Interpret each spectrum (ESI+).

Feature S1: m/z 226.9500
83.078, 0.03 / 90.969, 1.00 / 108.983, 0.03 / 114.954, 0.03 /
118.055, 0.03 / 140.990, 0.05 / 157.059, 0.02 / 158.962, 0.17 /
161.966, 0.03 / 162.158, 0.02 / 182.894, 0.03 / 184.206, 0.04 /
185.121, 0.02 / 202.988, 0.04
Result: Tentative composition C5H7O4S3+. This scan alone may not settle the call. Much of the strong signal is not assigned to this ion. Observed at 596 s.

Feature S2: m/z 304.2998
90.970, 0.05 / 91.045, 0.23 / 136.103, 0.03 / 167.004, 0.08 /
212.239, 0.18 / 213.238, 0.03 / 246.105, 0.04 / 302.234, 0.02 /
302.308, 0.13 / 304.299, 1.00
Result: Composition C21H38N+; not identified further. This scan alone may not settle the call. Observed at 599 s.

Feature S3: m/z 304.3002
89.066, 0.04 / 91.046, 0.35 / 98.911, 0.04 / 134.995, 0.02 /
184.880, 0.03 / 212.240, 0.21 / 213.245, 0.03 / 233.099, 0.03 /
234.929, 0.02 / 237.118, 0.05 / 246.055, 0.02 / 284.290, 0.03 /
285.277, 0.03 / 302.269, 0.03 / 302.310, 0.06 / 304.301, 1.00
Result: Tentative composition C21H38N+. Observed at 598 s.

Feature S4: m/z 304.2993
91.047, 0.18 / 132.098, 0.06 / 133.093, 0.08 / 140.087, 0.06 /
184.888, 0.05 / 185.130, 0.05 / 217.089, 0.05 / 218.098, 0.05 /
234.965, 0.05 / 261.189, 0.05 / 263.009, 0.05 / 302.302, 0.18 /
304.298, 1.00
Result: Composition C21H38N+; not identified further. This scan alone may not settle the call. Observed at 595 s.

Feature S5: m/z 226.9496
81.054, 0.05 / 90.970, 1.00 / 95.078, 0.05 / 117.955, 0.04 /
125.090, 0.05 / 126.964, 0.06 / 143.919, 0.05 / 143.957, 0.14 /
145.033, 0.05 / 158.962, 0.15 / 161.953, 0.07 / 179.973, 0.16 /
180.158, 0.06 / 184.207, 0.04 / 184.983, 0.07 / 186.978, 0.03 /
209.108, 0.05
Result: Tentative composition C5H7O4S3+. This scan alone may not settle the call. Much of the strong signal is not assigned to this ion. Observed at 594 s.

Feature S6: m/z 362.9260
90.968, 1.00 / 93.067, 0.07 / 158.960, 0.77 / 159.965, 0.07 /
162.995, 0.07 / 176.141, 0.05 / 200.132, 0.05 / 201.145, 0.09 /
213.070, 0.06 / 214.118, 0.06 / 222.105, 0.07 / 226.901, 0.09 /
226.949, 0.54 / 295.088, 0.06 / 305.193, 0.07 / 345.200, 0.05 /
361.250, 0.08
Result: Likely inorganic or metal-containing ion. This scan alone may not settle the call. Observed at 598 s.

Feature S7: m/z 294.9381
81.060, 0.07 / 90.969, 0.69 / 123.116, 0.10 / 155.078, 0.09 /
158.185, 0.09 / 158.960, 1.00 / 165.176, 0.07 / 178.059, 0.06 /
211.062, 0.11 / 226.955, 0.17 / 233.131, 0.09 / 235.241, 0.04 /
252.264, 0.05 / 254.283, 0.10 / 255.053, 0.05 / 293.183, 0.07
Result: Tentative composition C6H8NaO6S3+. This ion alone may not settle the call. Much of the strong signal is not assigned to this ion. Observed at 599 s.

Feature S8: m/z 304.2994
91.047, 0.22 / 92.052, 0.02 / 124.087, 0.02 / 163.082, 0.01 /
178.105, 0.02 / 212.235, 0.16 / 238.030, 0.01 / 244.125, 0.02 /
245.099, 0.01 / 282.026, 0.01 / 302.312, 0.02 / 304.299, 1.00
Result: Composition C21H38N+; not identified further. Observed at 601 s.

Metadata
Organism listed for the study: Homo sapiens
MS platform: maXis
Sample: setting: aerobic; material: culture supernatant; medium: tryptic soy broth; method: C18 reverse phase, positive ESI, maXis Impact HD; extract: SPE, 100% methanol elution
Study: HMP cultures full set
Accession: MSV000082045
